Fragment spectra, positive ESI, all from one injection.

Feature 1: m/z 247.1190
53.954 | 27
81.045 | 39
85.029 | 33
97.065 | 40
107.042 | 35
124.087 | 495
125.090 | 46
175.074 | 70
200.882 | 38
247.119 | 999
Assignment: Likely formula C12H14N4O2 ([M+H]+, ion C12H15N4O2+). Estimated probability 0.74. tR 3.2 min.
Peaks: 81.045 C4H5N2+; 85.029 C4H5O2+; 97.065 C6H9O+; 124.087 C6H10N3+; 175.074 C9H9N3O+•; 247.119 C12H15N4O2+ precursor

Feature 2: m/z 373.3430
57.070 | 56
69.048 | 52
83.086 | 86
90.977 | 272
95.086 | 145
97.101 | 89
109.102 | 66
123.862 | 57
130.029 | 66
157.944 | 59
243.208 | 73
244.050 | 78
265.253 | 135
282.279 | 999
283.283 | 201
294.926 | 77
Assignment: Tentative composition C21H45N2O3+. This ion alone may not settle the call. Estimated probability 0.54. tR 5.9 min.
Peaks: 57.070 C4H9+; 83.086 C6H11+; 95.086 C7H11+; 97.101 C7H13+; 109.102 C8H13+; 243.208 C13H27N2O2+; 265.253 C18H33O+; 282.279 C18H36NO+ (C3H9NO2 lost)

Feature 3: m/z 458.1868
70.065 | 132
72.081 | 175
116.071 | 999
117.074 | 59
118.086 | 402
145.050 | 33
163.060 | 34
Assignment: Fragments with one fitting formula: 118.086 C5H12NO2+, 116.071 C5H10NO2+, 72.081 C4H10N+, 70.065 C4H8N+. Tentative formulas, best first: C17H32NO13+, score 0.84. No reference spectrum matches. tR 0.3 min.

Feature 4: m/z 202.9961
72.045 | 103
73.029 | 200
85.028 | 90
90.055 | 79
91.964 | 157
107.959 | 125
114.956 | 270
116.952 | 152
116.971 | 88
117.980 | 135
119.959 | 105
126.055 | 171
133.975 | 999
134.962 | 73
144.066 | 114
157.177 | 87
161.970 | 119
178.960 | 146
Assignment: Reads as inorganic or metal-containing ion. Estimated probability 0.80. tR 8.2 min.

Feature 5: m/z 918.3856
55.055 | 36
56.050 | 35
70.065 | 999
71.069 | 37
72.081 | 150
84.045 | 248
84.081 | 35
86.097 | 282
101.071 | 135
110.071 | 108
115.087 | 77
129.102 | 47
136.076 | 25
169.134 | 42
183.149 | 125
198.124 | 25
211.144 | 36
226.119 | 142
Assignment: Fragments with one fitting formula: 115.087 C5H11N2O+, 110.071 C5H8N3+, 101.071 C4H9N2O+, 86.097 C5H12N+, 84.045 C4H6NO+, 72.081 C4H10N+, 70.065 C4H8N+. Commonly read as 86.097 (leucine or isoleucine immonium), 84.045 (glutamate or glutamine fragment), 70.065 (proline immonium), though other structures fit. Formula: undetermined. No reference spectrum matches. tR 4.3 min.

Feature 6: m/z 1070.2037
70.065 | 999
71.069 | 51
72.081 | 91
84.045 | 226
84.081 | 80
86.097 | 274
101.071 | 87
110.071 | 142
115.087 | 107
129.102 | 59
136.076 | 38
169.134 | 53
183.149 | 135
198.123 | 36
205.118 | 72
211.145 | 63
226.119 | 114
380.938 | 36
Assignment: Fragments with one fitting formula: 169.134 C9H17N2O+, 129.102 C6H13N2O+, 115.087 C5H11N2O+, 110.071 C5H8N3+, 101.071 C4H9N2O+, 86.097 C5H12N+, 84.081 C5H10N+, 84.045 C4H6NO+, 72.081 C4H10N+, 70.065 C4H8N+. Commonly read as 86.097 (leucine or isoleucine immonium), 84.045 (glutamate or glutamine fragment), 70.065 (proline immonium), though other structures fit. Formula: undetermined. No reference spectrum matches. tR 4.2 min.

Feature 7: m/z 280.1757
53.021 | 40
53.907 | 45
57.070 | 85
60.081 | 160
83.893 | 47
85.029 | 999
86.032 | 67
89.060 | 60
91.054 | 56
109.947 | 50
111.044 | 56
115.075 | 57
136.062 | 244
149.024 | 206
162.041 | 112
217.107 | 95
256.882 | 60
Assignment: Tentative composition C12H26NO6+. This ion alone may not settle the call. Estimated probability 0.75. tR 1.3 min.
Peaks: 57.070 C4H9+; 60.081 C3H10N+; 85.029 C4H5O2+; 89.060 C4H9O2+; 91.054 C7H7+; 111.044 C6H7O2+; 115.075 C6H11O2+; 217.107 C10H17O5+ (C2H9NO lost)

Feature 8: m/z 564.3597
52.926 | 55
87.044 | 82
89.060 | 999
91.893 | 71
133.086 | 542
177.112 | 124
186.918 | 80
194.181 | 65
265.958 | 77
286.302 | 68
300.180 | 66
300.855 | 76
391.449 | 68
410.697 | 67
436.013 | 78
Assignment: Fragments with one fitting formula: 133.086 C6H13O3+, 89.060 C4H9O2+, 87.044 C4H7O2+. Commonly read as 133.086 (polyethylene glycol unit), 89.060 (polyethylene glycol unit), though other structures fit. Formula: undetermined. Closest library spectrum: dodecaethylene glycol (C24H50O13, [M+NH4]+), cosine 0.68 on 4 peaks; too weak to name it. tR 2.3 min.

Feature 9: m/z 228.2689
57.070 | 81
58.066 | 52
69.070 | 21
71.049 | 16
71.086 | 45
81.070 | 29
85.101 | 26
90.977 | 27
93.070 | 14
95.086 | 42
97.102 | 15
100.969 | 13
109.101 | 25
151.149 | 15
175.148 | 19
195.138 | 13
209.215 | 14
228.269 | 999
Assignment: The ion is C15H34N+. tR 4.7 min.

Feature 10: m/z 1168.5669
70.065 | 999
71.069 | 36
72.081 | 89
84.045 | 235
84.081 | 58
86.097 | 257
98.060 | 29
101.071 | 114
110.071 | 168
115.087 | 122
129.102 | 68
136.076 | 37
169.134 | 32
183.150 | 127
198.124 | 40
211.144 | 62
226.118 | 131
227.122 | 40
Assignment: Fragments with one fitting formula: 129.102 C6H13N2O+, 115.087 C5H11N2O+, 110.071 C5H8N3+, 101.071 C4H9N2O+, 86.097 C5H12N+, 84.081 C5H10N+, 84.045 C4H6NO+, 72.081 C4H10N+, 70.065 C4H8N+. Commonly read as 110.071 (histidine immonium), 86.097 (leucine or isoleucine immonium), 84.045 (glutamate or glutamine fragment), though other structures fit. Formula: undetermined. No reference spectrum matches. tR 4.1 min.

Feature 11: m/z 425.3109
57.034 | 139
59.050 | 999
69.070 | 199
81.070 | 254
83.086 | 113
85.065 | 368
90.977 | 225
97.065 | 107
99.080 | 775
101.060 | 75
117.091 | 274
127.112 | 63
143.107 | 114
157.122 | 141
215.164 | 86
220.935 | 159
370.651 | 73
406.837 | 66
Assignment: Tentatively PPG (7), CC(O)COC(C)COC(C)COC(C)COC(C)COC(C)COC(C)CO or a related isomer (C21H44O8, [M+H]+). Class: Organooxygen compounds. Estimated probability 0.56. tR 3.6 min.
Peaks: 57.034 C3H5O+; 59.050 C3H7O+; 69.070 C5H9+; 81.070 C6H9+; 83.086 C6H11+; 85.065 C5H9O+; 97.065 C6H9O+; 99.080 C6H11O+; 101.060 C5H9O2+; 117.091 C6H13O2+; 127.112 C8H15O+; 143.107 C8H15O2+; 157.122 C9H17O2+; 215.164 C12H23O3+
Chance of each structure for C21H44O8 [M+H]+: PPG (7), CC(O)COC(C)COC(C)COC(C)COC(C)COC(C)COC(C)CO, p=0.10; not listed, p=0.90

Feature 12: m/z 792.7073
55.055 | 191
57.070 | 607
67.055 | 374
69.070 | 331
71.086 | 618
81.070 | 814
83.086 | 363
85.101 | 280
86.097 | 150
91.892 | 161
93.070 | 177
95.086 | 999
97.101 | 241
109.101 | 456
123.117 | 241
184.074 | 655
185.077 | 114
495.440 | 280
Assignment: Fragments with one fitting formula: 123.117 C9H15+, 109.101 C8H13+, 97.101 C7H13+, 95.086 C7H11+, 93.070 C7H9+, 86.097 C5H12N+, 85.101 C6H13+, 83.086 C6H11+, 81.070 C6H9+, 71.086 C5H11+, 69.070 C5H9+, 67.055 C5H7+, 57.070 C4H9+. Formula: undetermined. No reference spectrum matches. tR 6.6 min.

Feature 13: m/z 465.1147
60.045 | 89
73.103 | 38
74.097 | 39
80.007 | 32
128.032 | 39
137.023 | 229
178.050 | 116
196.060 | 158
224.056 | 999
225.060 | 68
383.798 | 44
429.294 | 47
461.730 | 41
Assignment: Tentatively 2,3-dihydroxy-N-benzoylserine dimer, O=C(NC(COC(=O)C(CO)NC(=O)c1cccc(O)c1O)C(=O)O)c1cccc(O)c1O (C20H20N2O11, [M+H]+). Estimated probability 0.55. tR 2.6 min.
Peaks: 60.045 C2H6NO+; 137.023 C7H5O3+; 178.050 C9H8NO3+; 196.060 C9H10NO4+; 224.056 C10H10NO5+
Chance of each structure for C20H20N2O11 [M+H]+: 2,3-dihydroxy-N-benzoylserine dimer, O=C(NC(COC(=O)C(CO)NC(=O)c1cccc(O)c1O)C(=O)O)c1cccc(O)c1O, p=0.55; not listed, p=0.45

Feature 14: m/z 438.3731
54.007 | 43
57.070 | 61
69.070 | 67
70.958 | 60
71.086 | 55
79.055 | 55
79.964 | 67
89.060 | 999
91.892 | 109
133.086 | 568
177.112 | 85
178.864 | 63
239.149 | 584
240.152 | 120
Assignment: Fragments with one fitting formula: 133.086 C6H13O3+, 89.060 C4H9O2+, 79.055 C6H7+, 71.086 C5H11+, 69.070 C5H9+. Commonly read as 133.086 (polyethylene glycol unit), 89.060 (polyethylene glycol unit), though other structures fit. Formula: undetermined. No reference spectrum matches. tR 8.0 min.

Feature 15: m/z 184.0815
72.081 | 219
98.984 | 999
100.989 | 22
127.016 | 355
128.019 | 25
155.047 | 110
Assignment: Likely Triethyl phosphate, CCOP(=O)(OCC)OCC (C6H15O4P, [M+H]+). Class: Organic phosphoric acids and derivatives. What was isolated is the M+1 isotope of that ion. Estimated probability 0.75. tR 2.8 min.

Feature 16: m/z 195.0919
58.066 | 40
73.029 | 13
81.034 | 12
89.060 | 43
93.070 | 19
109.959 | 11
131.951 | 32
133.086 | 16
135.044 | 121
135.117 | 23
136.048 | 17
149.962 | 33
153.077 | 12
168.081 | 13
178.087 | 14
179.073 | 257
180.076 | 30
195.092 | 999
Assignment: Tentative composition C13H11N2+. tR 4.1 min.

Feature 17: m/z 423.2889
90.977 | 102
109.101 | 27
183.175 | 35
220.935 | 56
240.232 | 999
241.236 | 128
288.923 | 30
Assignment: [M+H]+ of C20H42N2O5S; probably CCCCCCCCCCCC(=O)NCCC[N+](C)(C)CC(O)CS(=O)(=O)[O-] or a near isomer. Estimated probability 0.74. tR 4.0 min.
Peaks: 240.232 C15H30NO+
Chance of each structure for C20H42N2O5S [M+H]+: CCCCCCCCCCCC(=O)NCCC[N+](C)(C)CC(O)CS(=O)(=O)[O-], p=0.74; not listed, p=0.26

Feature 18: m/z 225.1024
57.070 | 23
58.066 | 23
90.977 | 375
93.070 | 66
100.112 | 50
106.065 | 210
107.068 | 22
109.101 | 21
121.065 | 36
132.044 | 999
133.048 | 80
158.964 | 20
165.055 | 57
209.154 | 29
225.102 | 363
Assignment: Tentative composition C14H13N2O+. Estimated probability 0.80. tR 3.5 min.
Peaks: 93.070 C7H9+; 106.065 C7H8N+; 132.044 C8H6NO+ (C6H7N lost); 225.102 C14H13N2O+ precursor

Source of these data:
Organism: Homo sapiens
Acquired on: Q Exactive
Material: human milk
MassIVE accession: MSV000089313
